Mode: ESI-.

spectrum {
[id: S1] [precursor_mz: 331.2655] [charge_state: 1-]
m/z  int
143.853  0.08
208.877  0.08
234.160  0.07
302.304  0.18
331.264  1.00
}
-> Composition C22H35O2-; not identified further. A better scan would help confirm this. Elutes at 913 s. Energy setting: 40.

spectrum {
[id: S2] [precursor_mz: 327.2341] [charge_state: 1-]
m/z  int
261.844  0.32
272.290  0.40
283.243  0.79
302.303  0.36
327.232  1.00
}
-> Composition C22H31O2-; not identified further. Possibly formed in the source. Elutes at 927 s. Energy setting: 40.

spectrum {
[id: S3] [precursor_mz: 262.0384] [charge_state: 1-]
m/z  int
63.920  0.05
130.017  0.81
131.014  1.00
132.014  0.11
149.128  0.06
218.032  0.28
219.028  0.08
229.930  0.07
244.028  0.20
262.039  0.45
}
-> Reads as metal adduct ion. Elutes at 924 s. Energy setting: 40.

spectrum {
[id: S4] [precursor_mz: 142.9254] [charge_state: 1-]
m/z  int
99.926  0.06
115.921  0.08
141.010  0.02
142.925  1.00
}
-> Ion formula probably C3BrN2-. A better scan would help confirm this. Elutes at 927 s. Energy setting: 40.

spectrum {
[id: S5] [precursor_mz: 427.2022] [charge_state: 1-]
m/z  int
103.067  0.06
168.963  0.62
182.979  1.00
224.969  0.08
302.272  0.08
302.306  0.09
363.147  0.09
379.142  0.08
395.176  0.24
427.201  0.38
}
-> Precursor loses CH4O to 395.176. Ranked ion formulas (unconfirmed): C18H35O9S- 0.14. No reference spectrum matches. Elutes at 916 s. Energy setting: 40.

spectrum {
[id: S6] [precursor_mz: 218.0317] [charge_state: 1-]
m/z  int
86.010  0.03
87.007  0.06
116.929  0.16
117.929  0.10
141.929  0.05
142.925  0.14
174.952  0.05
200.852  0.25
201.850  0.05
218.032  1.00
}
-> Reads as inorganic or metal-containing ion. Elutes at 913 s. Energy setting: 40.

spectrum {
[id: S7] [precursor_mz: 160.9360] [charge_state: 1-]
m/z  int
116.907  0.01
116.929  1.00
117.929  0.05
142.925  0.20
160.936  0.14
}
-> Reads as inorganic or metal-containing ion. Elutes at 927 s. Energy setting: 40.

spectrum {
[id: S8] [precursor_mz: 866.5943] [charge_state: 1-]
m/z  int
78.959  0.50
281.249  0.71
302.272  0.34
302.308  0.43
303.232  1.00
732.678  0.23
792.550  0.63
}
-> Composition C48H85NO10P-; not identified further. Class: Glycerophospholipids. Elutes at 909 s. Energy setting: 40.
Peak assignments: 78.959 O3P-; 281.249 C18H33O2-; 302.272 C17H36NO3-; 302.308 C18H40NO2-

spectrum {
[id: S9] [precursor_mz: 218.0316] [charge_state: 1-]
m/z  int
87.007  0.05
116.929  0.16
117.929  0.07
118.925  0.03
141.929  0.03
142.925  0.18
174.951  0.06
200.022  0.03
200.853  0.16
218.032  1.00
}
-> Reads as inorganic or metal-containing ion. Elutes at 924 s. Energy setting: 40.

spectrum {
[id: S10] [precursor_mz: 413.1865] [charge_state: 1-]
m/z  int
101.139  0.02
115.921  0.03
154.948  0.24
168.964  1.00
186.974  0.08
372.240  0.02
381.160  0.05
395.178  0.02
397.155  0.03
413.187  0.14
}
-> Ranked ion formulas (unconfirmed): C17H33O9S- 0.34. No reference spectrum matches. Elutes at 917 s. Energy setting: 40.

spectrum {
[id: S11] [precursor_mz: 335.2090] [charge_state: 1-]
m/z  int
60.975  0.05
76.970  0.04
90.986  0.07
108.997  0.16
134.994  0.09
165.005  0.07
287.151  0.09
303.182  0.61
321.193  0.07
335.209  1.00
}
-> Ion formula probably C16H31O7-. Another ion of the same compound would help confirm this. Elutes at 916 s. Energy setting: 40.
Peak assignments: 134.994 C3H3O6-; 165.005 C4H5O7-; 287.151 C14H23O6-; 303.182 C15H27O6-; 321.193 C15H29O7-; 335.209 C16H31O7- (precursor)

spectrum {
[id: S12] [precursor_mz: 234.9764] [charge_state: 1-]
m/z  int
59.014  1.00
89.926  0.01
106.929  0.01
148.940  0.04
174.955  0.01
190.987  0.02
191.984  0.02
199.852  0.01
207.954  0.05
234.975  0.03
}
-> Ranked ion formulas (unconfirmed): C6H4ClN2O6- 0.30. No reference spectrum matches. Elutes at 910 s. Energy setting: 40.

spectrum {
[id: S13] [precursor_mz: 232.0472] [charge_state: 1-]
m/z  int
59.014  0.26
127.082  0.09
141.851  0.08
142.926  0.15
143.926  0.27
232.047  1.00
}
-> Reads as inorganic or metal-containing ion. A better scan would help confirm this. Elutes at 911 s. Energy setting: 40.

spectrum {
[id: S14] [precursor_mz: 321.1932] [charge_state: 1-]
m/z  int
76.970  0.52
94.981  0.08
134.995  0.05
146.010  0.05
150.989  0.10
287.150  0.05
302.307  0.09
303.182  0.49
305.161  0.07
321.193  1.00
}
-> Ion formula probably C15H29O7-. Another ion of the same compound would help confirm this. Elutes at 917 s. Energy setting: 40.

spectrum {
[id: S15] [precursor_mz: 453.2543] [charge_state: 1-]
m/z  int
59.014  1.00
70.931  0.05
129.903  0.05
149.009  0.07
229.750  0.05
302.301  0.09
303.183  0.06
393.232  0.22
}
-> Precursor loses C2H4O2 to 393.232. Ranked ion formulas (unconfirmed): C21H41O8S- 0.13. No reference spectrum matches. Elutes at 920 s. Energy setting: 40.

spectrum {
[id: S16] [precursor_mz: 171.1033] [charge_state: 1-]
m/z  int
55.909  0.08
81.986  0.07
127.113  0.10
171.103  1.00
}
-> Composition C9H15O3-; not identified further. The spectrum may be mixed. Elutes at 911 s. Energy setting: 40.

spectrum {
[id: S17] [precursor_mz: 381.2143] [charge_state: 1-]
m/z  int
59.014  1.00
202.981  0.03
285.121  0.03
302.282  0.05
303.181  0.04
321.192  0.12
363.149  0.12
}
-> Ion formula probably C17H33O9-. A better scan would help confirm this. Elutes at 915 s. Energy setting: 40.
Peak assignments: 59.014 C2H3O2-; 303.181 C15H27O6-; 321.192 C15H29O7-

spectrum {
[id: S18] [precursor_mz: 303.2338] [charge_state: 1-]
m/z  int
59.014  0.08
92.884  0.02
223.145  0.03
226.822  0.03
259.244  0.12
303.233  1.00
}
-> Ion C20H31O2-, likely [M-H]- of C20H32O2; structure open. Class: Fatty Acyls. Elutes at 912 s. Energy setting: 40.
Peak assignments: 59.014 C2H3O2-; 259.244 C19H31-; 303.233 C20H31O2- (precursor)

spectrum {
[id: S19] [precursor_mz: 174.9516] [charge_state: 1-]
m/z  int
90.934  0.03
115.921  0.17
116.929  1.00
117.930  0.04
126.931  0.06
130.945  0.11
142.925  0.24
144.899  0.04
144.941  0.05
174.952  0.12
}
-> Reads as inorganic or metal-containing ion. Elutes at 914 s. Energy setting: 40.

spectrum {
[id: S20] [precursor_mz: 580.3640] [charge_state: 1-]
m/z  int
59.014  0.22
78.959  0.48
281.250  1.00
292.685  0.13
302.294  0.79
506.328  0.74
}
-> A weak lead: LPC 18:1, C26H52NO7P, [M+CH3COO]-. Elutes at 913 s. Energy setting: 40.
Peak assignments: 59.014 C2H3O2-; 78.959 O3P-; 281.250 C18H33O2-; 506.328 C25H49NO7P-

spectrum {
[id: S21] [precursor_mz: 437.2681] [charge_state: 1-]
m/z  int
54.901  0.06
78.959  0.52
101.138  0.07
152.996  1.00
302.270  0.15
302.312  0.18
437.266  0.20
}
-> A weak lead: LPA 18:0, C21H43O7P, [M-H]-. Elutes at 915 s. Energy setting: 40.
Peak assignments: 78.959 O3P-; 152.996 C3H6O5P-; 437.266 C21H42O7P- (precursor)

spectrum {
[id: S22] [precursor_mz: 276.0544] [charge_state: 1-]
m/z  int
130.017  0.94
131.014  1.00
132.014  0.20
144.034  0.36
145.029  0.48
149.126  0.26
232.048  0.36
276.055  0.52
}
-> Ranked ion formulas (unconfirmed): C13H11ClN3O2- 0.09. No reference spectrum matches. Elutes at 912 s. Energy setting: 40.

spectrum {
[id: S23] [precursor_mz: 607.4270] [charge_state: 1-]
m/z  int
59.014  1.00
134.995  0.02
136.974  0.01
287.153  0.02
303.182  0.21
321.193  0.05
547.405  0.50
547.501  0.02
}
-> Precursor loses C2H4O2 to 547.405. No formula scored well. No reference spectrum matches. Elutes at 915 s. Energy setting: 40.

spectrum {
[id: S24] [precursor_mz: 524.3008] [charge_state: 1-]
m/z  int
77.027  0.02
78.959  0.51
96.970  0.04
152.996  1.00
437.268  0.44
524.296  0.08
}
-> Probably LPS 18:0, C24H48NO9P, as [M-H]-. Elutes at 914 s. Energy setting: 40.
Peak assignments: 78.959 O3P-; 96.970 H2O4P-; 152.996 C3H6O5P-; 437.268 C21H42O7P-; 524.296 C24H47NO9P- (precursor)

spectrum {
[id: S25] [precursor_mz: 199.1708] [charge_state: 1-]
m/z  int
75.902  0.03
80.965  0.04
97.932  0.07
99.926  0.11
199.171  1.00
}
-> Composition C12H23O2-; not identified further. Elutes at 921 s. Energy setting: 40.

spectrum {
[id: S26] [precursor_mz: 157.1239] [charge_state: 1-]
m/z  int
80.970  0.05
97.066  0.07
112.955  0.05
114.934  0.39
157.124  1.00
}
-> Ion formula probably C9H17O2-. Elutes at 919 s. Energy setting: 40.

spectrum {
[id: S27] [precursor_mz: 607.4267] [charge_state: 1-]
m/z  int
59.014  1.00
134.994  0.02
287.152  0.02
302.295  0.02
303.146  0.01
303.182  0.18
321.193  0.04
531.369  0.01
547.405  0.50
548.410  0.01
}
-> Precursor loses C2H4O2 to 547.405. No formula scored well. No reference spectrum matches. Elutes at 926 s. Energy setting: 40.

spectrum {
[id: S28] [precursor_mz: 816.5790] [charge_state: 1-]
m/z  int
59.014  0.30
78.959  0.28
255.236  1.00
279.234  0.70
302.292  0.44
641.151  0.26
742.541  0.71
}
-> Composition C44H83NO10P-; not identified further. Class: Glycerophospholipids. Elutes at 920 s. Energy setting: 40.
Peak assignments: 59.014 C2H3O2-; 78.959 O3P-; 279.234 C18H31O2-; 742.541 C41H77NO8P-

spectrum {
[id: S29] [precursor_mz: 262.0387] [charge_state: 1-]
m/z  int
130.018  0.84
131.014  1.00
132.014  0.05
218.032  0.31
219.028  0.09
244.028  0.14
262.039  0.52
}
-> Reads as metal adduct ion. Elutes at 913 s. Energy setting: 40.

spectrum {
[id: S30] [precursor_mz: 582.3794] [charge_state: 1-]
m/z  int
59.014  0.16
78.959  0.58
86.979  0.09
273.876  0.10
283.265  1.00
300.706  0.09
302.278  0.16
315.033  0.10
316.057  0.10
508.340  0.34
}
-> A weak lead: LPC 18:0, C26H54NO7P, [M+CH3COO]-. Elutes at 908 s. Energy setting: 40.
Peak assignments: 59.014 C2H3O2-; 78.959 O3P-; 283.265 C18H35O2-; 508.340 C25H51NO7P-

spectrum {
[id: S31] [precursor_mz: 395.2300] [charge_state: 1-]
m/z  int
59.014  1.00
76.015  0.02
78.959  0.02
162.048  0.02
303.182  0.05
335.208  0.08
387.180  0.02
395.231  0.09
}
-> Ranked ion formulas (unconfirmed): C18H35O9- 0.87. If C18H35O9-: main product ions: 335.208 C16H31O7-, 303.182 C15H27O6-, 59.014 C2H3O2-. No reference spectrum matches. Elutes at 909 s. Energy setting: 40.

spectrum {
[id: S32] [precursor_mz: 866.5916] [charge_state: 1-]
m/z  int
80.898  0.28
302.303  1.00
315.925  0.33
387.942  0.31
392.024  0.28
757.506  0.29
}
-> Composition C48H85NO10P-; not identified further. A better scan would help confirm this. Much of the strong signal is not assigned to this ion. Elutes at 925 s. Energy setting: 40.

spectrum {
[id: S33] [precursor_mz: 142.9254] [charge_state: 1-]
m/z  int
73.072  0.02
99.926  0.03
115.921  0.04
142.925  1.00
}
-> Ion C3BrN2-, likely [M-H]- of C3HBrN2; structure open. Elutes at 914 s. Energy setting: 40.

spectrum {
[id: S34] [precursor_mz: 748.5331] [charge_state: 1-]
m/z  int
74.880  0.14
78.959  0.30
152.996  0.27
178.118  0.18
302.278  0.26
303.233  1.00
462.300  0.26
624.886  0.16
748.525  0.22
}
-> Ion formula probably C43H75NO7P-. Elutes at 916 s. Energy setting: 40.

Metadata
Organism or sample type: Mus musculus
MS platform: Thermo Q Exactive HF hybrid Orbitrap
Study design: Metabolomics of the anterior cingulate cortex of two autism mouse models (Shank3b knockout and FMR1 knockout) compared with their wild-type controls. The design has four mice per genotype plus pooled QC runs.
Genotype: wild type
Material: anterior cingulate cortex
Strain: C57 (wild-type control for Shank3b)
This injection: treatment: WT; sample source: Anterior Cingulate Cortex
Dataset: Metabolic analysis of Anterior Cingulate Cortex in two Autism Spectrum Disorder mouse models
